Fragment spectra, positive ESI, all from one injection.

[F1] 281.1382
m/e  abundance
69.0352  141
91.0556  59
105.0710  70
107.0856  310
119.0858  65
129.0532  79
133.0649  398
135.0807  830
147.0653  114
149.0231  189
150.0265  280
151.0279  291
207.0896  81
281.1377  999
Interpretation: The ion is C15H21O5+. This scan alone may not settle the call. RT = 0.7 min.
Peaks: 281.1377 C15H21O5+ precursor | 149.0231 C8H5O3+ | 147.0653 C6H11O4+ | 135.0807 C9H11O+ | 133.0649 C9H9O+ | 119.0858 C9H11+ | 107.0856 C8H11+

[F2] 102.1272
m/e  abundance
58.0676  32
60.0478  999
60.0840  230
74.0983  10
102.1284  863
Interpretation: Best ion formula, uncertain: C6H16N+. RT = 1.0 min

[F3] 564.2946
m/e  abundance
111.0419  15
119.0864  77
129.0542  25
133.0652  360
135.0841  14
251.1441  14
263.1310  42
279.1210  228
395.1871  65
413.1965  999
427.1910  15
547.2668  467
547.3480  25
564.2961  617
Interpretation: Likely formula C33H38O7 ([M+NH4]+, ion C33H42NO7+). RT = 1.2 min.
Peaks: 564.2961 C33H42NO7+ precursor | 547.2668 C33H39O7+ loss of NH3 | 413.1965 C24H29O6+ | 395.1871 C24H27O5+ | 279.1210 C15H19O5+ | 133.0652 C9H9O+ | 119.0864 C9H11+

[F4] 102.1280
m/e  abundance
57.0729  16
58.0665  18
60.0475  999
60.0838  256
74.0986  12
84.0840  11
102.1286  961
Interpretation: Best ion formula, uncertain: C6H16N+. RT = 1.4 min

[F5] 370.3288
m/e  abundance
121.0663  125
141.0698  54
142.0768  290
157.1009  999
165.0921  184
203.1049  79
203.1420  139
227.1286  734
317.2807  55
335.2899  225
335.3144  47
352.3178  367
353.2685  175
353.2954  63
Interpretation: Mass differences fit H2O to 352.3178. Low-mass fragments fit 157.1009 C12H13+, 141.0698 C11H9+. RT = 1.6 min

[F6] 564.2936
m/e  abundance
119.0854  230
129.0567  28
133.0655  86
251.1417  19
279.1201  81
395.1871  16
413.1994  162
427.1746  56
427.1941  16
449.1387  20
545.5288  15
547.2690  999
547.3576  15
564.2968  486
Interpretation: Best ion formula, uncertain: C33H42NO7+. RT = 1.6 min.
Peaks: 564.2968 C33H42NO7+ precursor | 547.2690 C33H39O7+ loss of NH3 | 427.1746 C24H27O7+ | 413.1994 C27H27NO3+• | 133.0655 C9H9O+ | 119.0854 C9H11+

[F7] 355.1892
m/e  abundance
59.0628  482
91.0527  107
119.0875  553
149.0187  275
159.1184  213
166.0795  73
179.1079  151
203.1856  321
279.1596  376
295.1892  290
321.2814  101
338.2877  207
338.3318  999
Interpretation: Best ion formula, uncertain: C22H27O4+. Another ion of the same compound would help confirm this. RT = 1.7 min

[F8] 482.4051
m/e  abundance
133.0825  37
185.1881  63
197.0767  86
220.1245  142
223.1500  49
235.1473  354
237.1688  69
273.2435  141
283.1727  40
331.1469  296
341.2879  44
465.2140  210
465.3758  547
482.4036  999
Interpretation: Best ion formula, uncertain: C25H56NO7+. This scan alone may not settle the call. RT = 1.8 min

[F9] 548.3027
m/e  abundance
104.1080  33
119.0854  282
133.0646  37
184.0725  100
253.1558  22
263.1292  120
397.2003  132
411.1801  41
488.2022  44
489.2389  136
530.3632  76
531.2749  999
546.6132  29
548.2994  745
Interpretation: Best ion formula, uncertain: C33H42NO6+. This scan alone may not settle the call. RT = 2.0 min.
Peaks: 548.2994 C33H42NO6+ precursor | 531.2749 C33H39O6+ loss of NH3 | 411.1801 C24H27O6+ | 397.2003 C24H29O5+ | 263.1292 C18H17NO+• | 119.0854 C9H11+

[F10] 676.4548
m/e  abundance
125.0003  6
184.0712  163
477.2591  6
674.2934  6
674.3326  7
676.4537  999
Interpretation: Best ion formula, uncertain: C35H67NO9P+. This scan alone may not settle the call. RT = 2.5 min

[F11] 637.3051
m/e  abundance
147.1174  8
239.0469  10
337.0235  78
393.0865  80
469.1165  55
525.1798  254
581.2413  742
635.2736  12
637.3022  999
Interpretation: Best ion formula, uncertain: C33H51O8P2+. Another ion of the same compound would help confirm this. RT = 2.5 min.
Peaks: 637.3022 C33H51O8P2+ precursor | 581.2413 C29H43O8P2+ loss of C4H8 | 525.1798 C25H35O8P2+ | 469.1165 C21H27O8P2+ | 393.0865 C15H23O8P2+ | 337.0235 C11H15O8P2+

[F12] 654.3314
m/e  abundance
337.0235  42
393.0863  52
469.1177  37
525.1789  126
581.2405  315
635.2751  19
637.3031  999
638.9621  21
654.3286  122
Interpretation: [M+NH4]+ of C33H50O8P2; best candidate, uncertain: CC(C)(C)c1ccc(OP2(=O)OCC3(CO2)COP(=O)(Oc2ccc(C(C)(C)C)cc2C(C)(C)C)OC3)c(C(C)(C)C)c1. RT = 2.5 min.
Structure candidates for C33H50O8P2 [M+NH4]+, most likely first: CC(C)(C)c1ccc(OP2(=O)OCC3(CO2)COP(=O)(Oc2ccc(C(C)(C)C)cc2C(C)(C)C)OC3)c(C(C)(C)C)c1 63% | not listed 37%
Peaks: 654.3286 C33H54NO8P2+ precursor | 637.3031 C33H51O8P2+ loss of NH3 | 581.2405 C29H43O8P2+ loss of C4H11N | 525.1789 C25H35O8P2+ | 393.0863 C15H23O8P2+ | 337.0235 C11H15O8P2+

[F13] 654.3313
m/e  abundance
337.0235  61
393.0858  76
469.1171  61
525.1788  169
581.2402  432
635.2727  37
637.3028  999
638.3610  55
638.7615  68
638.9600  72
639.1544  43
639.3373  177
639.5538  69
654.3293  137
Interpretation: [M+NH4]+ of C33H50O8P2; best candidate, uncertain: CC(C)(C)c1ccc(OP2(=O)OCC3(CO2)COP(=O)(Oc2ccc(C(C)(C)C)cc2C(C)(C)C)OC3)c(C(C)(C)C)c1. RT = 2.7 min.
Structure candidates for C33H50O8P2 [M+NH4]+, most likely first: CC(C)(C)c1ccc(OP2(=O)OCC3(CO2)COP(=O)(Oc2ccc(C(C)(C)C)cc2C(C)(C)C)OC3)c(C(C)(C)C)c1 63% | not listed 37%
Peaks: 654.3293 C33H54NO8P2+ precursor | 637.3028 C33H51O8P2+ loss of NH3 | 581.2402 C29H43O8P2+ loss of C4H11N | 525.1788 C25H35O8P2+ | 469.1171 C21H27O8P2+ | 393.0858 C15H23O8P2+ | 337.0235 C11H15O8P2+

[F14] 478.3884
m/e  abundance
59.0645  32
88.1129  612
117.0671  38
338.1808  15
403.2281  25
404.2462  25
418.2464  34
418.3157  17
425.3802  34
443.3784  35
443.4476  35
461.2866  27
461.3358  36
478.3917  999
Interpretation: Best ion formula, uncertain: C29H52NO4+. This scan alone may not settle the call. RT = 2.9 min.
Peaks: 478.3917 C29H52NO4+ precursor | 88.1129 C5H14N+

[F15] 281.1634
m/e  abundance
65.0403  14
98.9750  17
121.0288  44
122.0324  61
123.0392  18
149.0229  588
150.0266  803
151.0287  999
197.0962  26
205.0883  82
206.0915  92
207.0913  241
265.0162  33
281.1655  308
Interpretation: Best ion formula, uncertain: C16H23O4+. What was isolated is the M+2 isotope of that ion. RT = 3.0 min

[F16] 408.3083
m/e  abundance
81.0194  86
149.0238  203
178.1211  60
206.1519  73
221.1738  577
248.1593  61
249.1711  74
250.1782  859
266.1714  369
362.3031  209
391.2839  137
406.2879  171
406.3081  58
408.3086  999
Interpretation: Mass differences fit NH3 to 391.2839, CH2O2 to 362.3031. RT = 3.0 min

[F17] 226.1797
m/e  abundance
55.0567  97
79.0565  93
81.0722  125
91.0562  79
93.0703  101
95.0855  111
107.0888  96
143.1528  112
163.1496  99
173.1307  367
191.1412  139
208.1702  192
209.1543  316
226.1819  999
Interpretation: Mass differences fit NH3 to 209.1543, H2O to 208.1702. Low-mass fragments fit 95.0855 C7H11+, 93.0703 C7H9+. RT = 3.0 min

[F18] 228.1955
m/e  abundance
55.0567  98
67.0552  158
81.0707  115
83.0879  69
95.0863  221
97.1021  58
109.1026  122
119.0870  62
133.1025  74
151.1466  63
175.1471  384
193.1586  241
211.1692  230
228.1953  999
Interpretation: The ion is C13H26NO2+. Class: Fatty Acyls. This scan alone may not settle the call. RT = 3.0 min.
Peaks: 228.1953 C13H26NO2+ precursor | 211.1692 C13H23O2+ loss of NH3 | 193.1586 C13H21O+ loss of H2O + NH3 | 175.1471 C13H19+ loss of 2 H2O + NH3 | 95.0863 C7H11+ | 81.0707 C6H9+

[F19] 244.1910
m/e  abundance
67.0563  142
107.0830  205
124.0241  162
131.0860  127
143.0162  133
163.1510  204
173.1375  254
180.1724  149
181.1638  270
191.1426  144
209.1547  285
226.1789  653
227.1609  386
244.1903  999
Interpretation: The ion is C13H26NO3+. RT = 3.0 min

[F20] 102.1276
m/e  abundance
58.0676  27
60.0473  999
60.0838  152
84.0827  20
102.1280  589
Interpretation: Best ion formula, uncertain: C6H16N+. RT = 3.2 min

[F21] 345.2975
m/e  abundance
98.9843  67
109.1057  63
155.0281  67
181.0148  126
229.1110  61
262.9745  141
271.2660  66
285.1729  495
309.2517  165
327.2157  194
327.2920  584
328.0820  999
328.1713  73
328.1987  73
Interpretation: The ion is C20H41O4+. RT = 3.3 min

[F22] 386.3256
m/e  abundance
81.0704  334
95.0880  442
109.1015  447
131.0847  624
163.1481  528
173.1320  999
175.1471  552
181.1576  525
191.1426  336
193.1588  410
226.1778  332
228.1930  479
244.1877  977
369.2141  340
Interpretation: Best ion formula, uncertain: C22H44NO4+. This scan alone may not settle the call. RT = 3.3 min

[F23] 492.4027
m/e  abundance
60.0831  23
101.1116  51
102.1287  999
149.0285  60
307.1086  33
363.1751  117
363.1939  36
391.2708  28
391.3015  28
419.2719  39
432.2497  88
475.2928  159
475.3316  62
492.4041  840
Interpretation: Best ion formula, uncertain: C30H54NO4+. This scan alone may not settle the call. RT = 3.4 min

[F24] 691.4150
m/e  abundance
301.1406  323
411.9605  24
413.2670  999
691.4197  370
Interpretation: Best ion formula, uncertain: C40H60NaO8+. RT = 3.4 min.
Peaks: 691.4197 C40H60NaO8+ precursor | 301.1406 C16H22NaO4+

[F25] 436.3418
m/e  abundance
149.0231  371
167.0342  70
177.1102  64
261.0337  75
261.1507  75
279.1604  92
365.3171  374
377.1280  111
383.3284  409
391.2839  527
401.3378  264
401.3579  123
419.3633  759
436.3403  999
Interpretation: The ion is C26H46NO4+. This scan alone may not settle the call. RT = 3.7 min

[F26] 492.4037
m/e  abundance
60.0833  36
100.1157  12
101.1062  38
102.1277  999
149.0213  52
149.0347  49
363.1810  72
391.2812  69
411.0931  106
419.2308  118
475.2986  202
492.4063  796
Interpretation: Best ion formula, uncertain: C30H54NO4+. This scan alone may not settle the call. RT = 3.7 min

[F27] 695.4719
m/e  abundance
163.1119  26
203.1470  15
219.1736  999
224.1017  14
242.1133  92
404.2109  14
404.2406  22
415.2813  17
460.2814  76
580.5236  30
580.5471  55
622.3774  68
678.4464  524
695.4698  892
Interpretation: Best ion formula, uncertain: C40H63N4O6+. RT = 4.1 min.
Peaks: 695.4698 C40H63N4O6+ precursor | 678.4464 C40H60N3O6+ loss of NH3 | 460.2814 C25H38N3O5+ | 242.1133 C10H16N3O4+ | 219.1736 C15H23O+

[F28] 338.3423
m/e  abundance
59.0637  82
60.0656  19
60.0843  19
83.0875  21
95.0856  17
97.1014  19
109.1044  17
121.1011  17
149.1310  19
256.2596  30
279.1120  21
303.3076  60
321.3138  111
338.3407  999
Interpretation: Tentatively the lipid FA 22:1 amide (C22H43NO, [M+H]+). RT = 4.3 min

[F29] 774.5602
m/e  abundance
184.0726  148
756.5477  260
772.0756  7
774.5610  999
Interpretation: Best ion formula, uncertain: C42H81NO9P+. This scan alone may not settle the call. RT = 4.4 min

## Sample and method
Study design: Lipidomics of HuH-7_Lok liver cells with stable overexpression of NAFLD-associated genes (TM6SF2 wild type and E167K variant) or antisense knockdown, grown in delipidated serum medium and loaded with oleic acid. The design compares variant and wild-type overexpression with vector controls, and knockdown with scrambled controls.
This injection: run type: pooled QC; method: positive mode QTOF
Dataset: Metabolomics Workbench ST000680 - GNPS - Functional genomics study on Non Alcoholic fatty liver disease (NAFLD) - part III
